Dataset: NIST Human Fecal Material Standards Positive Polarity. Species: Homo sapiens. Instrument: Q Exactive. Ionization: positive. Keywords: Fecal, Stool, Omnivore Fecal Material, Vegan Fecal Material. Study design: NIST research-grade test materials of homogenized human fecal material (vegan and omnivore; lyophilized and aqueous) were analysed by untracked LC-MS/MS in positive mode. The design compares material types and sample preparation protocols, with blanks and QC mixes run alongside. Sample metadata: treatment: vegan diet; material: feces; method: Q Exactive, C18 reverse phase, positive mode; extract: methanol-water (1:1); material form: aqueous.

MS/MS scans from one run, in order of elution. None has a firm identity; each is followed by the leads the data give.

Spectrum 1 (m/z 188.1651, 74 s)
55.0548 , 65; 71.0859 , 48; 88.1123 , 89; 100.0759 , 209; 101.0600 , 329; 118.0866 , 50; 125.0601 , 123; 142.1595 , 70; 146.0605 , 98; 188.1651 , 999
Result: Likely formula C10H21NO2 ([M+H]+, ion C10H22NO2+).
Peak assignments: 55.0548 = C4H7+; 71.0859 = C5H11+; 88.1123 = C5H14N+; 100.0759 = C5H10NO+ loss of C5H12O; 101.0600 = C5H9O2+ loss of C5H13N; 118.0866 = C5H12NO2+ loss of C5H10; 142.1595 = C9H20N+ loss of CH2O2; 188.1651 = precursor

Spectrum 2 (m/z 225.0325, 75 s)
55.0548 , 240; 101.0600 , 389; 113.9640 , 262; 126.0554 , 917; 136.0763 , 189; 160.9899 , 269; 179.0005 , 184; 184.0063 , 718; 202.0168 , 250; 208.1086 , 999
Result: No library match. Formula: undetermined. Low-mass fragments fit 126.0554 C6H8NO2+, 55.0548 C4H7+.

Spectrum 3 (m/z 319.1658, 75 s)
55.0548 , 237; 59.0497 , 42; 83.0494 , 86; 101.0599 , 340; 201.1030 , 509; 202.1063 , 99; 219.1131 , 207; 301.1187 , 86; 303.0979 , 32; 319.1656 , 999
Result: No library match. Formula candidates: C17H23N2O4+ 0.68. If C17H23N2O4+: peaks explained: 219.1131 C12H15N2O2+, 201.1030 C12H13N2O+, 101.0599 C5H9O2+, 83.0494 C5H7O+, 59.0497 C3H7O+, 55.0548 C4H7+.

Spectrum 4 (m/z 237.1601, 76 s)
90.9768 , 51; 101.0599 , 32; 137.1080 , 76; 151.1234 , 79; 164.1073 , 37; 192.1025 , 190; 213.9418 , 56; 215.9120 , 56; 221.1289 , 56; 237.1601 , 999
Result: Best ion formula, uncertain: C13H21N2O2+. A better scan would help confirm this.
Peak assignments: 101.0599 = C5H9O2+; 137.1080 = C8H13N2+; 151.1234 = C9H15N2+ loss of C4H6O2; 164.1073 = C10H14NO+ loss of C3H7NO; 192.1025 = C11H14NO2+ loss of C2H7N; 221.1289 = C12H17N2O2+ loss of CH4; 237.1601 = precursor

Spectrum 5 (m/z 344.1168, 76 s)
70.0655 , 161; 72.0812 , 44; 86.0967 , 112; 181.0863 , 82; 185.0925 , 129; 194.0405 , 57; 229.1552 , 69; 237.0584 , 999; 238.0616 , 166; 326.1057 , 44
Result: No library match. Formula: undetermined. Low-mass fragments fit 86.0967 C5H12N+, 70.0655 C4H8N+. Possible markers: 70.0655 (proline immonium).

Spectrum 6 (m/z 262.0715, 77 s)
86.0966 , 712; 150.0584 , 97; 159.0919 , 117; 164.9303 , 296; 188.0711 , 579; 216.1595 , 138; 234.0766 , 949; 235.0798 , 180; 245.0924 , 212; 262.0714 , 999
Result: Best ion formula, uncertain: C13H12NO5+.

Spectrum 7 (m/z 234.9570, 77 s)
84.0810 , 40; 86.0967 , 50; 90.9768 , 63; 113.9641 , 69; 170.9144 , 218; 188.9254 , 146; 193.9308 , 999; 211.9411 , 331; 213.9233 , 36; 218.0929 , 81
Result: Likely inorganic or metal-containing ion.

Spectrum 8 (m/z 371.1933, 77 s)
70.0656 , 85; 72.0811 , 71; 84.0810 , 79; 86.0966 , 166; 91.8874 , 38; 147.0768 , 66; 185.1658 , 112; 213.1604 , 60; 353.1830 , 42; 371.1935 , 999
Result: Best ion formula, uncertain: C16H27N4O6+. Another ion of the same compound would help confirm this.
Peak assignments: 70.0656 = C4H8N+; 72.0811 = C4H10N+; 84.0810 = C5H10N+; 86.0966 = C5H12N+; 147.0768 = C5H11N2O3+; 185.1658 = C10H21N2O+; 213.1604 = C11H21N2O2+; 353.1830 = C16H25N4O5+ loss of H2O; 371.1935 = precursor
